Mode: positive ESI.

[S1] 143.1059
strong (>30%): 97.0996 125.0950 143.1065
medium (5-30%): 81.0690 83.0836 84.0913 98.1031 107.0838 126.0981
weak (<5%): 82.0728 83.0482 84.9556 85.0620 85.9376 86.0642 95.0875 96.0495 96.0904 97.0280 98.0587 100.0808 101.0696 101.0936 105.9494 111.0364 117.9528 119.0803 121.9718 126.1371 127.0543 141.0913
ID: Precursor loses H2O to 125.0950, 2 H2O to 107.0838, CH2O2 to 97.0996, C2H4O2 to 83.0836. Ion C8H15O2+, likely [M+H]+ of C8H14O2; structure open. A better scan would help confirm this. tR 2.7 min.
Possible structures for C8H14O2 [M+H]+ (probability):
  gamma-Octanolactone, CCCCC1CCC(=O)O1: 8%
  3,6-Octanedione, CCC(=O)CCC(=O)CC: 3%
  6-methylheptane-2,5-dione, CC(=O)CCC(=O)C(C)C: 3%
  3-methylheptane-2,6-dione, CC(=O)CCC(C)C(C)=O: 3%
  2,5-Octanedione, CCCC(=O)CCC(C)=O: 3%
  none of these: 80%

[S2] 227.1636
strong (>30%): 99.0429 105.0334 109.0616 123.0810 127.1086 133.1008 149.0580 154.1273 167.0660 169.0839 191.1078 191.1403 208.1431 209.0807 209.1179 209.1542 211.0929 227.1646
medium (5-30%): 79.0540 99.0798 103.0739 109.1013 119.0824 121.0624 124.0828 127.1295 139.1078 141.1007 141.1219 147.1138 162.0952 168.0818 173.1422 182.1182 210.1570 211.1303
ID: Precursor loses 2 H2O to 191.1403. Composition C13H23O3+; not identified further. A better scan would help confirm this. Much of the strong signal is not assigned to this ion. tR 2.7 min.

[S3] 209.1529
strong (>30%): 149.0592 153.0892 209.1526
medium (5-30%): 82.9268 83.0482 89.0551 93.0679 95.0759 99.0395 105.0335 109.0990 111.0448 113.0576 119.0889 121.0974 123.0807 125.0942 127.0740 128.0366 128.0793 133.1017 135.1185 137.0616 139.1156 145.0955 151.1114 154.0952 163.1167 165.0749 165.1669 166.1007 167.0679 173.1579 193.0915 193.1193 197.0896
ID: Precursor loses C4H8 to 153.0892. Composition C13H21O2+; not identified further. A better scan would help confirm this. Much of the strong signal is not assigned to this ion. tR 2.7 min.

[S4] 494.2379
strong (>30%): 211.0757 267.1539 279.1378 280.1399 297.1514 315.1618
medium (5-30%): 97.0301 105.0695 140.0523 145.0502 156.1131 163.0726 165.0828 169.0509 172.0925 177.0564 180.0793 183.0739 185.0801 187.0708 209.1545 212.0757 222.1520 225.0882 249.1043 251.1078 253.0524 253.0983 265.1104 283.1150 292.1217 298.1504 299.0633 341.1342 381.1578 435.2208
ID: Composition C25H36NO9+; not identified further. A better scan would help confirm this. tR 2.8 min.

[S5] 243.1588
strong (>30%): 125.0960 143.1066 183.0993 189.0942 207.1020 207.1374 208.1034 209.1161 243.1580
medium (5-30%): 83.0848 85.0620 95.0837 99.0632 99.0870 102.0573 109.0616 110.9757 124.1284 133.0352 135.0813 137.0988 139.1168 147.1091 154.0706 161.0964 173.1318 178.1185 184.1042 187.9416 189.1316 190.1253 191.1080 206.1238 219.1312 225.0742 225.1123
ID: Precursor loses 2 H2O to 207.1374. Best ion formula, uncertain: C13H23O4+. Much of the strong signal is not assigned to this ion. tR 2.9 min.

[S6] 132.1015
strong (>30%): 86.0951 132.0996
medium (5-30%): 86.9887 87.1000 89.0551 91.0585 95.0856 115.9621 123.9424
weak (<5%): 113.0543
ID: Precursor loses CH2O2 to 86.0951. By mass alone: 86.0951 C5H12N+. Possible markers: 86.0951 (leucine or isoleucine immonium). Ranked ion formulas (unconfirmed): C6H14NO2+ 0.14. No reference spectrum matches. tR 2.9 min.

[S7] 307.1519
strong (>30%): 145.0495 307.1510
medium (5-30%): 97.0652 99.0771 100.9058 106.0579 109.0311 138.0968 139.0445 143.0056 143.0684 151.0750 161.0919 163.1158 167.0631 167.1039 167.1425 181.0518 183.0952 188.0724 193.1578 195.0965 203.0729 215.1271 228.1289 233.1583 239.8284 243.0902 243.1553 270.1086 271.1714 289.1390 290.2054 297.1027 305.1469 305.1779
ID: Precursor loses H2O to 289.1390, C6H10O4 to 161.0919. Best ion formula, uncertain: C15H24NaO5+. tR 2.9 min.

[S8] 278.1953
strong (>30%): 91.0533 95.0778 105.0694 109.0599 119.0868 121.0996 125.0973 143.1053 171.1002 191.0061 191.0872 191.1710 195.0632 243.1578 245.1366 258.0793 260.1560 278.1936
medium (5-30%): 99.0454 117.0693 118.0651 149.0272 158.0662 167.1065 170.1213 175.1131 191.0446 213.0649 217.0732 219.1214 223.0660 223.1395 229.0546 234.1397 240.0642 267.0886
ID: Precursor loses H2O + NH3 to 243.1578, C3H9N to 219.1214. By mass alone: 118.0651 C8H8N+. Formula: undetermined. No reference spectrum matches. tR 2.9 min.

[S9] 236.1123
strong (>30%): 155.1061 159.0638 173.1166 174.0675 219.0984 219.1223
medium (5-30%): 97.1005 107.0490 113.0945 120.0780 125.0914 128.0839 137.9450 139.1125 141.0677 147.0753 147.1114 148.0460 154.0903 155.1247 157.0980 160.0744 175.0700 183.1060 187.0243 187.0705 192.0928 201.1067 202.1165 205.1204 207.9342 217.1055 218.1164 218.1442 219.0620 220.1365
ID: Best ion formula, uncertain: C9H18NO6+. A better scan would help confirm this. Much of the strong signal is not assigned to this ion. tR 2.9 min.

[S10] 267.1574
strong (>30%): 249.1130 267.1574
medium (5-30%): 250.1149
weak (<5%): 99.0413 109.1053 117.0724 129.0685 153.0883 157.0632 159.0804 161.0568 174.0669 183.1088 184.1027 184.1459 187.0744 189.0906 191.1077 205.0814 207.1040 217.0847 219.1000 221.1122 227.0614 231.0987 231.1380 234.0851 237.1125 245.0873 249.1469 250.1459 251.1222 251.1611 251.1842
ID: Best ion formula, uncertain: C15H23O4+. A better scan would help confirm this. tR 2.9 min.

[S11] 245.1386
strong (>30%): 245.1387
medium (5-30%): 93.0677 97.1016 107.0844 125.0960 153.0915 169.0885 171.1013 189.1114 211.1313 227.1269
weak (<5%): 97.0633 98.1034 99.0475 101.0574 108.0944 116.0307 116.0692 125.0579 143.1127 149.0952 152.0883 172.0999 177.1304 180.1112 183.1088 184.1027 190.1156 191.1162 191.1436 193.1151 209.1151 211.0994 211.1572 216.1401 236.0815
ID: Precursor loses H2O to 227.1269. Main product ions: 227.1269 C12H19O4+, 189.1114 C9H17O4+, 125.0960 C8H13O+, 97.1016 C7H13+. Composition C12H21O5+; not identified further. tR 2.9 min.

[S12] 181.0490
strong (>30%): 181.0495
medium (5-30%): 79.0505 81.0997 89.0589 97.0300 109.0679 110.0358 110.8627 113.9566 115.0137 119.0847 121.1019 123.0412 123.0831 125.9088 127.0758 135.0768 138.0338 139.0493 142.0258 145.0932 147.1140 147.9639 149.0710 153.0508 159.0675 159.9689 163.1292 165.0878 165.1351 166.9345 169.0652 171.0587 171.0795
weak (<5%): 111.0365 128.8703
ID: Best ion formula, uncertain: C9H9O4+. A better scan would help confirm this. tR 2.9 min.

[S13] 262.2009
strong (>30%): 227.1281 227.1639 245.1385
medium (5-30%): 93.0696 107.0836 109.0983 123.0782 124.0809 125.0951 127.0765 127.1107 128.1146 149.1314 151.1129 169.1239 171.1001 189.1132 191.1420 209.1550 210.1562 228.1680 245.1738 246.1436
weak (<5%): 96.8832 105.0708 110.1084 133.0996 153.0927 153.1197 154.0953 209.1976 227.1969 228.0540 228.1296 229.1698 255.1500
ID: Best ion formula, uncertain: C13H28NO4+. A better scan would help confirm this. tR 2.9 min.

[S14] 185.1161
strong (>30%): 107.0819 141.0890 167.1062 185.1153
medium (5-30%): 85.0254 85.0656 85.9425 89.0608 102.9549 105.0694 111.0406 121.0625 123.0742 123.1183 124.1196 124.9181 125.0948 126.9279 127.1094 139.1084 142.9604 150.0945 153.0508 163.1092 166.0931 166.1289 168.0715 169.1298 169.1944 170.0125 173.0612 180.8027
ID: Precursor loses C2H4O2 to 125.0948. Best ion formula, uncertain: C10H17O3+. This spectrum alone may not be enough to confirm it. Much of the strong signal is not assigned to this ion. tR 3.0 min.

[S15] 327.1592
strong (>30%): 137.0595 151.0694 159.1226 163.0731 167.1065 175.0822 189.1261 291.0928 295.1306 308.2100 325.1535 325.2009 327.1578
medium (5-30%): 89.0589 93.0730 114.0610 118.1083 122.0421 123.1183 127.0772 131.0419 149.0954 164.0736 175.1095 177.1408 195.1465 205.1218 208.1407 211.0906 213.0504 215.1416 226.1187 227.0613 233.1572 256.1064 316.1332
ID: Precursor loses CH4O to 295.1306. Composition C20H23O4+; not identified further. Much of the strong signal is not assigned to this ion. tR 3.0 min.

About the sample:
Organism: Homo sapiens
Mass spectrometer: maXis
Study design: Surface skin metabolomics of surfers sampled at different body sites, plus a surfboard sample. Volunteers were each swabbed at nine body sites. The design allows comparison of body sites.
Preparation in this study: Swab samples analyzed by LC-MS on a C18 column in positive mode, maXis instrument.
Method: C18 column, positive mode, maXis
Material: skin swab, hand
Project: Surferbiome London
Tags: surferbiome, american gut
